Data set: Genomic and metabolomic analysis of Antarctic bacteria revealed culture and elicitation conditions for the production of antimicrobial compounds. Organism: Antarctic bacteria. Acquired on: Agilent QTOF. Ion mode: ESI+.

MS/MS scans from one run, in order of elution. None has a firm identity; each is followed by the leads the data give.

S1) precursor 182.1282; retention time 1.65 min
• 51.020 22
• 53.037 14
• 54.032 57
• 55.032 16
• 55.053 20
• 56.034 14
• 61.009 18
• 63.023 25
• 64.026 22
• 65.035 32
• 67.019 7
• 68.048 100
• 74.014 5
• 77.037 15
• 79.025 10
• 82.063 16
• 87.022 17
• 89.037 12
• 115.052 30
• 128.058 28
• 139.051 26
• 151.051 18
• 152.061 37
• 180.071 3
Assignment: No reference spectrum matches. No formula scored well. Fragments with one fitting formula: 63.023 C5H3+, 55.053 C4H7+, 54.032 C3H4N+.

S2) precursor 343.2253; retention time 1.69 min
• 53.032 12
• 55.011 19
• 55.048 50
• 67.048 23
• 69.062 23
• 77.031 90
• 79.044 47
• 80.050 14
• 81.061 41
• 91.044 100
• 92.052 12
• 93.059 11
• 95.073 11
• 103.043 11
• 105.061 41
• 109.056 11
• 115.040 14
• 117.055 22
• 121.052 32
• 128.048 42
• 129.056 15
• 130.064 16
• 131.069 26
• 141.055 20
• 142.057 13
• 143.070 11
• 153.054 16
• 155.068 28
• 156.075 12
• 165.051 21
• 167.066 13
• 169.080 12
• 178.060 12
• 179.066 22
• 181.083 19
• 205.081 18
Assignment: Composition C22H31O3+; not identified further. A better scan would help confirm this. Some main peaks are unassigned, so the spectrum may be mixed.

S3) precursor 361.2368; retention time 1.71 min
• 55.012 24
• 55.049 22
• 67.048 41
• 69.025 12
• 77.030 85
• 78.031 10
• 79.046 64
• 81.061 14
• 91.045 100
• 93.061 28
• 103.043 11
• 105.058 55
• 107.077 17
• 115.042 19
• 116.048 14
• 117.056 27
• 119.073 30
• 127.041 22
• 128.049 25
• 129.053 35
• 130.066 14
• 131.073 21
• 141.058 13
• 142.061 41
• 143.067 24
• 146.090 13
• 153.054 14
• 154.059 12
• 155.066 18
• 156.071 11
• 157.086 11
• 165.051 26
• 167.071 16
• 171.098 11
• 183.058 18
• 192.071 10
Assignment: Composition C22H33O4+; not identified further. A better scan would help confirm this. Some main peaks are unassigned, so the spectrum may be mixed.

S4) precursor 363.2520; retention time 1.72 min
• 55.054 72 <C4H7+>
• 65.038 41 <C5H5+>
• 67.054 58 <C5H7+>
• 69.033 18 <C4H5O+>
• 77.038 46 <C6H5+>
• 78.044 20
• 79.052 86 <C6H7+>
• 91.055 100 <C7H7+>
• 93.068 71 <C7H9+>
• 95.087 43
• 105.068 94 <C8H9+>
• 106.070 31
• 107.083 25
• 109.061 13
• 115.053 35 <C9H7+>
• 116.058 19
• 117.069 31 <C9H9+>
• 119.084 16 <C9H11+>
• 123.077 24
• 128.059 41
• 129.068 38 <C10H9+>
• 130.075 48
• 131.085 42 <C10H11+>
• 132.085 13
• 133.064 15 <C9H9O+>
• 141.069 68 <C11H9+>
• 142.075 36
• 143.083 18
• 153.071 16 <C12H9+>
• 154.071 20
• 156.092 19
• 158.099 13
• 165.069 24 <C13H9+>
• 181.101 22 <C14H13+>
• 192.087 13
• 209.122 16
Assignment: Ion C22H35O4+, likely [M+H]+ of C22H34O4; structure open.

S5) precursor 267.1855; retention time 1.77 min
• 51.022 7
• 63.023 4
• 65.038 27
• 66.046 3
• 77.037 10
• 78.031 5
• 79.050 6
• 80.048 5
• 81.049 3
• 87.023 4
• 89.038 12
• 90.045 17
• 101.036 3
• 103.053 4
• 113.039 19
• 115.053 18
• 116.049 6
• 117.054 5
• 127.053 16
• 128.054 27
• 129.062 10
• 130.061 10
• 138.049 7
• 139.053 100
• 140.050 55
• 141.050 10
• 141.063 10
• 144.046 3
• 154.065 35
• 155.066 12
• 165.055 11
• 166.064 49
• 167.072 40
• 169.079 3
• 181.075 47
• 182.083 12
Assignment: Likely calcium adduct ion: CaC14H29NO+.

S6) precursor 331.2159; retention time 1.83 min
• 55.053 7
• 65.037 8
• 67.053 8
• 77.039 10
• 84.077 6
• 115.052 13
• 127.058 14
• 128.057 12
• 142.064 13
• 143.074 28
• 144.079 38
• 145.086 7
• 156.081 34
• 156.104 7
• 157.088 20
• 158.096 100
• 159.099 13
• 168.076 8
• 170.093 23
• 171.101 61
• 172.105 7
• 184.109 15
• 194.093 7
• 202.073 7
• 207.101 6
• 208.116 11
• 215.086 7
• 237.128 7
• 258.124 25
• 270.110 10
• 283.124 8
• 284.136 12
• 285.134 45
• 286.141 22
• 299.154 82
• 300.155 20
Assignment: Best ion formula, uncertain: C23H27N2+. A better scan would help confirm this. Some main peaks are unassigned, so the spectrum may be mixed.

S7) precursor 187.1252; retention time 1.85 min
• 51.023 14 <C4H3+>
• 53.037 16 <C4H5+>
• 55.053 69 <C4H7+>
• 56.047 22
• 58.994 16 <C2H3S+>
• 63.024 26
• 66.046 21
• 71.988 21
• 72.938 9
• 72.999 100
• 74.003 8
• 78.042 11
• 80.042 37
• 89.034 6
• 91.055 18 <C7H7+>
• 115.055 17
• 128.064 7
• 140.067 4
• 141.045 15
• 161.036 22
Assignment: Ion C9H19N2S+, likely [M+H]+ of C9H18N2S; structure open. A better scan would help confirm this.

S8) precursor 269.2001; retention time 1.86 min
• 51.024 5 <C4H3+>
• 53.037 15 <C4H5+>
• 63.023 9 <C5H3+>
• 65.037 14 <C5H5+>
• 66.047 14
• 67.038 3
• 77.038 19 <C6H5+ phenyl>
• 80.049 88 <C5H6N+>
• 81.054 10
• 90.034 10 <C6H4N+>
• 91.039 4
• 92.050 10 <C6H6N+>
• 93.056 31
• 102.041 5
• 105.044 6 <C6H5N2+>
• 107.059 100 <C6H7N2+>
• 108.064 15
• 116.044 6
• 117.049 6
• 118.050 14
• 118.071 5
• 128.066 5
• 129.069 4 <C10H9+>
• 130.059 3
• 139.056 9
• 140.054 7
• 141.052 6
• 144.076 4
• 154.069 5
• 156.078 9
• 166.061 16
• 167.071 16
• 168.071 8
• 182.080 9
• 184.094 6
• 204.065 4
Assignment: [M+H]+ of C18H24N2, probably 6PPD, CC(C)CC(C)Nc1ccc(Nc2ccccc2)cc1.
Chance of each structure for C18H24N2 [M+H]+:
- 6PPD, CC(C)CC(C)Nc1ccc(Nc2ccccc2)cc1 0.88
- 4-N-hexan-2-yl-1-N-phenylbenzene-1,4-diamine, CCCCC(C)Nc1ccc(Nc2ccccc2)cc1 0.04
- none of these 0.08

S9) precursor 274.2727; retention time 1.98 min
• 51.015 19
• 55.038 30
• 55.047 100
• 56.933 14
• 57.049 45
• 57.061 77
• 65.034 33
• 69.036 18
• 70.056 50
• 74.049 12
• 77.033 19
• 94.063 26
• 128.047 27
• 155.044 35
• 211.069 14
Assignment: Best ion formula, uncertain: C16H36NO2+. A better scan would help confirm this. Some main peaks are unassigned, so the spectrum may be mixed.

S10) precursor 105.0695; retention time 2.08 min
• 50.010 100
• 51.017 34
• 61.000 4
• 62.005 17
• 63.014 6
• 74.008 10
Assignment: Composition C8H9+; not identified further. Some main peaks are unassigned, so the spectrum may be mixed.

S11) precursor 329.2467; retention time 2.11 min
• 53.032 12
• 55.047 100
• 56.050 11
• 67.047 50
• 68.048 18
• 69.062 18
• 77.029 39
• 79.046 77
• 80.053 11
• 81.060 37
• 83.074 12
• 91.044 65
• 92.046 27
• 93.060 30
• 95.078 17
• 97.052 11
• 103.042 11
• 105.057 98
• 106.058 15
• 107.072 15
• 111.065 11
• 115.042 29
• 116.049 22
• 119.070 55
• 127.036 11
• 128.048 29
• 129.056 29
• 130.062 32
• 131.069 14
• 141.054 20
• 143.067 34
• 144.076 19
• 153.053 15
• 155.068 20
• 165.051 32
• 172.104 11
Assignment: Composition C22H33O2+; not identified further. A better scan would help confirm this. Some main peaks are unassigned, so the spectrum may be mixed.

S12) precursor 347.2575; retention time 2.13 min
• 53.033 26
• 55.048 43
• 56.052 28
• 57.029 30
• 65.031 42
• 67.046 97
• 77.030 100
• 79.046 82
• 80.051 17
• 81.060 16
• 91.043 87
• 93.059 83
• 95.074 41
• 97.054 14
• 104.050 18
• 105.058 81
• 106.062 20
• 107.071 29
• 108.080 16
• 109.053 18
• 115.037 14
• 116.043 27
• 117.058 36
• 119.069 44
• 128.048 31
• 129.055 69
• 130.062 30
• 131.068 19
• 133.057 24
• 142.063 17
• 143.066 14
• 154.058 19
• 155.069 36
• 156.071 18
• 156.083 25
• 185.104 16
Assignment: Best ion formula, uncertain: C22H35O3+. A better scan would help confirm this. Some main peaks are unassigned, so the spectrum may be mixed.

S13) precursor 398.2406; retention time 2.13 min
• 62.973 30
• 79.043 59
• 119.069 100 <C5H11O3+>
• 225.083 37
• 225.111 4
• 269.049 25
• 269.083 14
Assignment: Ion C21H33N3NaO3+, likely [M+Na]+ of C21H33N3O3; structure open. Another ion of the same compound would help confirm this.

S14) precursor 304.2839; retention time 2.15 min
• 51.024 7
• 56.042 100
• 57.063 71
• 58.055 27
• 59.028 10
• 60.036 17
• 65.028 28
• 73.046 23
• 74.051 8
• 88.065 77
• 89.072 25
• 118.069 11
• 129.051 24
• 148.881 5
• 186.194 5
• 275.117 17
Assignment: Best ion formula, uncertain: C17H38NO3+. Another ion of the same compound would help confirm this. Some main peaks are unassigned, so the spectrum may be mixed.

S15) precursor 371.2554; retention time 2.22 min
• 67.053 51 <C5H7+>
• 73.027 11 <C3H5O2+>
• 77.038 42 <C6H5+>
• 78.039 10
• 79.055 23 <C6H7+>
• 81.068 28 <C6H9+>
• 91.053 100 <C7H7+>
• 92.059 18
• 93.068 22 <C7H9+>
• 105.069 95 <C8H9+>
• 106.072 10
• 107.083 25
• 115.054 18 <C9H7+>
• 117.068 25 <C9H9+>
• 118.071 10
• 119.085 24 <C9H11+>
• 128.058 16
• 130.075 24
• 131.083 15
• 141.070 18 <C11H9+>
• 142.070 16
• 145.098 34
• 158.095 53
• 159.097 13
• 159.114 11
• 166.076 10
• 167.068 11
• 167.087 20
• 169.099 10 <C13H13+>
• 171.103 10
• 182.105 11
• 193.100 12 <C15H13+>
• 325.182 12
• 339.180 27
• 340.186 12
• 352.175 11
Assignment: Ion C24H35O3+, likely [M+H]+ of C24H34O3; structure open. A better scan would help confirm this.

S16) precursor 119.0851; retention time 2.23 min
• 50.017 37
• 51.023 100 <C4H3+>
• 61.003 5
• 62.013 24
• 63.019 7
• 63.029 4
• 74.014 14
• 77.038 7 <C6H5+>
• 78.047 4
• 79.050 4
• 89.035 17
• 90.926 3
Assignment: Composition C9H11+; not identified further. A better scan would help confirm this.
